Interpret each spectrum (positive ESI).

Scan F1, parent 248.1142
  [81.0456:1]
  [81.0708:3]
  [95.0614:5] = C5H7N2+
  [95.0856:4]
  [97.0771:1]
  [109.1024:3]
  [110.0728:2]
  [120.0558:5] = C6H6N3+
  [121.1023:1]
  [122.0722:1]
  [124.0885:8]
  [134.0725:1]
  [136.0885:2]
  [137.0821:54] = C6H9N4+
  [138.0861:4]
  [151.0992:1]
  [161.0822:100] = C8H9N4+ loss of C3H5NO2
  [162.0863:10]
  [163.0997:1]
  [165.0773:10] = C7H9N4O+ loss of C4H5NO
  [179.0709:3]
  [179.0927:81] = C8H11N4O+ loss of C3H3NO
  [180.0966:9]
  [202.1088:7] = C10H12N5+ loss of CH2O2
  [207.0875:13] = C9H11N4O2+ loss of C2H3N
  [220.1194:31] = C10H14N5O+ loss of CO
  [221.1228:5]
  [248.1175:1]
What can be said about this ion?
Best ion formula, uncertain: C11H14N5O2+. Confidence 0.61. Retention time: 590 s.

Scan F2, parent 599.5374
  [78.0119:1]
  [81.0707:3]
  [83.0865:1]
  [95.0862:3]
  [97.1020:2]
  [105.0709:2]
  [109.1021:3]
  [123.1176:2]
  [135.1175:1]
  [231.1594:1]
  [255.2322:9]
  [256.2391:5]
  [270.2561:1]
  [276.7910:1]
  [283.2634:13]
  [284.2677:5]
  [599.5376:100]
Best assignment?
Formula candidates: C40H71O3+ (71% of fragment height); C35H71N2O5+ (75% of fragment height). Fragments with one fitting formula: 109.1021 C8H13+, 97.1020 C7H13+, 95.0862 C7H11+, 81.0707 C6H9+. Retention time: 592 s.

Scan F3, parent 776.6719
  [79.0551:19] = C6H7+
  [81.0700:92] = C6H9+
  [83.0857:59] = C6H11+
  [93.0700:33] = C7H9+
  [95.0856:100] = C7H11+
  [97.1011:45] = C7H13+
  [107.0868:32]
  [109.1023:68]
  [111.0816:39]
  [111.1181:20]
  [121.1012:94]
  [123.1168:49]
  [135.1169:69]
  [149.1345:25]
  [264.2727:20]
  [283.2308:27] = C20H29N+•
  [297.2473:28]
  [311.2568:36]
  [447.3545:26]
  [479.4160:19]
  [505.4240:70] = C30H58NaO4+
  [506.4387:24]
  [519.4401:66] = C31H60NaO4+
  [520.4520:28]
  [522.5277:36]
  [523.5364:19]
  [533.4551:67] = C32H62NaO4+
  [534.4696:27]
What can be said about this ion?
Best ion formula, uncertain: C46H91NNaO6+. Another ion of the same compound would help confirm this. Confidence 0.64. Retention time: 594 s.

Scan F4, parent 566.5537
  [79.0551:10] = C6H7+
  [81.0701:77] = C6H9+
  [83.0865:56] = C6H11+
  [85.1021:24] = C6H13+
  [93.0705:17] = C7H9+
  [95.0855:100] = C7H11+
  [97.1011:64] = C7H13+
  [107.0866:25]
  [109.1012:58] = C8H13+
  [111.1180:32]
  [121.1013:45]
  [123.1182:36]
  [135.1185:25]
  [137.1340:23]
  [151.1498:11]
  [237.2251:21]
  [272.2606:10]
  [280.2676:20]
  [282.2833:49]
  [294.3181:13]
  [295.2997:47] = C20H39O+
  [298.2790:21]
  [300.2947:36]
  [310.3156:39]
  [312.3242:43]
  [447.3547:24]
  [550.5651:29]
  [566.5532:52] = C36H72NO3+ precursor
Which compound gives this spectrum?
Composition C36H72NO3+; not identified further. A better scan would help confirm this. Confidence 0.93. Retention time: 593 s.

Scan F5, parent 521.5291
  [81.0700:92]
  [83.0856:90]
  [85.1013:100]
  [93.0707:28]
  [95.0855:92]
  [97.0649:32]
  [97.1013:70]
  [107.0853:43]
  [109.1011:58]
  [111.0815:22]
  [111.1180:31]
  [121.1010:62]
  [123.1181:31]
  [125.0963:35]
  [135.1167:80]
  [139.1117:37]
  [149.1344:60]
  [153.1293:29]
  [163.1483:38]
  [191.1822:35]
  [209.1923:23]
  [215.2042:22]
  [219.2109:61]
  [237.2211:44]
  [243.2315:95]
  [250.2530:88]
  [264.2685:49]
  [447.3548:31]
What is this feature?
Formula candidates: C35H69O2+ (81% of fragment height). Under C35H69O2+: peaks explained: 243.2315 C15H31O2+, 237.2211 C16H29O+, 219.2109 C16H27+, 163.1483 C12H19+, 139.1117 C9H15O+, 125.0963 C8H13O+, 109.1011 C8H13+, 107.0853 C8H11+, 97.1013 C7H13+, 97.0649 C6H9O+, 95.0855 C7H11+, 93.0707 C7H9+, 85.1013 C6H13+, 83.0856 C6H11+, 81.0700 C6H9+. Retention time: 592 s.

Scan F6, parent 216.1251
  [81.0456:17] = C4H5N2+
  [82.0527:17]
  [93.0449:14] = C5H5N2+
  [95.0604:22] = C5H7N2+
  [97.0760:21] = C5H9N2+
  [107.0604:26] = C6H7N2+
  [109.0761:13] = C6H9N2+
  [110.0713:19] = C5H8N3+
  [120.0555:13] = C6H6N3+ loss of C5H8N2
  [122.0727:21]
  [124.0884:13]
  [133.0649:22]
  [134.0713:80] = C7H8N3+ loss of C4H6N2
  [135.0665:29] = C6H7N4+ loss of C5H7N
  [135.0790:19] = C7H9N3+•
  [136.0885:26]
  [148.0869:22] = C8H10N3+ loss of C3H4N2
  [149.0822:23] = C7H9N4+ loss of C4H5N
  [150.1025:15] = C8H12N3+ loss of C3H2N2
  [161.0822:17] = C8H9N4+ loss of C3H5N
  [163.0980:16] = C8H11N4+ loss of C3H3N
  [173.0822:57] = C9H9N4+ loss of C2H5N
  [174.0903:54] = C9H10N4+•
  [175.0979:94] = C9H11N4+ loss of C2H3N
  [176.0945:33]
  [176.1078:78]
  [200.0932:14] = C10H10N5+ loss of CH4
  [216.1247:100] = C11H14N5+ precursor
What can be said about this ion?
Best ion formula, uncertain: C11H14N5+. The call may need more than this one scan. Confidence 0.77. Retention time: 594 s.

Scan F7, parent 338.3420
  [79.0551:13] = C6H7+
  [81.0700:59] = C6H9+
  [83.0857:94] = C6H11+
  [85.1013:30] = C6H13+
  [93.0700:26] = C7H9+
  [95.0855:67] = C7H11+
  [97.0648:26] = C6H9O+
  [97.1012:97] = C7H13+
  [100.0767:17] = C5H10NO+
  [107.0855:22] = C8H11+
  [109.1012:44] = C8H13+
  [111.0804:22] = C7H11O+
  [111.1168:43] = C8H15+
  [114.0926:21]
  [121.1013:43]
  [123.1171:24]
  [125.0976:14]
  [125.1339:13]
  [135.1169:48]
  [149.1346:28]
  [163.1505:21]
  [280.2678:13]
  [298.2737:40]
  [303.3040:26] = C22H39+ loss of H2O + NH3
  [304.3131:12]
  [321.3149:35] = C22H41O+ loss of NH3
  [322.3240:13]
  [338.3411:100] = C22H44NO+ precursor
Best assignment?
Ion C22H44NO+, likely [M+H]+ of C22H43NO; structure open. Likely class: Fatty Acyls. Confidence 0.96. Retention time: 591 s.

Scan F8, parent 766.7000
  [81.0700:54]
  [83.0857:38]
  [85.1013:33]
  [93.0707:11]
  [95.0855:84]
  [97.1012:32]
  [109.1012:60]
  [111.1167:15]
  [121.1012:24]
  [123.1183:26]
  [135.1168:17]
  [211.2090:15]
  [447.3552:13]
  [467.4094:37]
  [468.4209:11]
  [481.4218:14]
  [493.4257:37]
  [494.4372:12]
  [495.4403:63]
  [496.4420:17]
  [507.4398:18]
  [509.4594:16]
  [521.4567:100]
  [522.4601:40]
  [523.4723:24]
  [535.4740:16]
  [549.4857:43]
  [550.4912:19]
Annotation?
Fragments with one fitting formula: 111.1167 C8H15+, 109.1012 C8H13+, 97.1012 C7H13+, 95.0855 C7H11+, 93.0707 C7H9+, 85.1013 C6H13+, 83.0857 C6H11+, 81.0700 C6H9+. Retention time: 591 s.

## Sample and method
Organisms in the study include: Homo sapiens, Propionibacterium acnes
Acquired on: Q Exactive
Preparation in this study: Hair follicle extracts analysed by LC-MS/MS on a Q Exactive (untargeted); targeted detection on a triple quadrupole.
Material: hair follicle extract
Dataset: hair follicles propimycin detection
Accession: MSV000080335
